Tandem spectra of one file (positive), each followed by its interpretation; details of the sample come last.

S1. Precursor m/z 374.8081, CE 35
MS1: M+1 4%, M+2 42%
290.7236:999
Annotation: Likely inorganic or metal-containing ion. A better scan would help confirm this. RT 11.1 min.

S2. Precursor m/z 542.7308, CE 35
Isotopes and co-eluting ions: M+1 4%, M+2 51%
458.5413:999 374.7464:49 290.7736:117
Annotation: Likely inorganic or metal-containing ion. RT 11.1 min.

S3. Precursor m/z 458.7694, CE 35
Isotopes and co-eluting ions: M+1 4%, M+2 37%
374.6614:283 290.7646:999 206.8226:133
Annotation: Likely inorganic or metal-containing ion. RT 11.1 min.

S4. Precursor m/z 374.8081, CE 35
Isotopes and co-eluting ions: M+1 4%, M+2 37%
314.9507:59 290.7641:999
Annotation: Likely inorganic or metal-containing ion. A better scan would help confirm this. RT 11.1 min.

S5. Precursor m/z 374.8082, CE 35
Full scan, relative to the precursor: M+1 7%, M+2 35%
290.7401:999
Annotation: Likely inorganic or metal-containing ion. A better scan would help confirm this. RT 11.0 min.

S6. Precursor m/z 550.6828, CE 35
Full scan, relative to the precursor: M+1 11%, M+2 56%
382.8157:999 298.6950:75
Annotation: Likely inorganic or metal-containing ion. RT 11.0 min.

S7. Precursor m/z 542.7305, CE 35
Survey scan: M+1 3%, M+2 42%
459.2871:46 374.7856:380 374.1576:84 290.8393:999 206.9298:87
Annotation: Likely inorganic or metal-containing ion. RT 11.0 min.

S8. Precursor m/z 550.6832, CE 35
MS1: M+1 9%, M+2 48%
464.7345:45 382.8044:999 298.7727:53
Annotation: Likely inorganic or metal-containing ion. RT 11.0 min.

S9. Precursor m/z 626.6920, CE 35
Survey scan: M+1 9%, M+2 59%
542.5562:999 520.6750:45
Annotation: Likely inorganic or metal-containing ion. RT 11.1 min.

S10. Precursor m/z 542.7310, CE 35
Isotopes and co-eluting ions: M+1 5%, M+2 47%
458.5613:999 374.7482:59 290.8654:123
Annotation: Likely inorganic or metal-containing ion. RT 11.1 min.

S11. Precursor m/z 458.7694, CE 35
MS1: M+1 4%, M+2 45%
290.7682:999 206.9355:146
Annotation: Likely inorganic or metal-containing ion. A better scan would help confirm this. RT 11.1 min.

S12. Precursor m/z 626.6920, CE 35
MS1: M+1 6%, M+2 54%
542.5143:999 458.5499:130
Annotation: Likely inorganic or metal-containing ion. RT 11.1 min.

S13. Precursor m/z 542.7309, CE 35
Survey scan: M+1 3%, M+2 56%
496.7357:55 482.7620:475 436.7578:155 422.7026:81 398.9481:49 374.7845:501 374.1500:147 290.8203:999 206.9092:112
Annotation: Likely inorganic or metal-containing ion. RT 11.1 min.

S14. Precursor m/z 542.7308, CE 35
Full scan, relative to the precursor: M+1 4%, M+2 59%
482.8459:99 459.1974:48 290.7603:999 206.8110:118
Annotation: Likely inorganic or metal-containing ion. RT 11.0 min.

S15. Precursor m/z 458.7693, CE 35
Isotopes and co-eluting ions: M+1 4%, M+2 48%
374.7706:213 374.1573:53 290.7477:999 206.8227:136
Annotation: Likely inorganic or metal-containing ion. A better scan would help confirm this. RT 11.1 min.

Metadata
Listed for the study as a whole: Petroselinum crispum, blank sample
MS platform: LTQ-FT (Thermo Fisher Scientific)
Sample: tissue: shoot; organism: Petroselinum crispum; cultivar: Paramount
Data set: LC-MS analysis of parsley
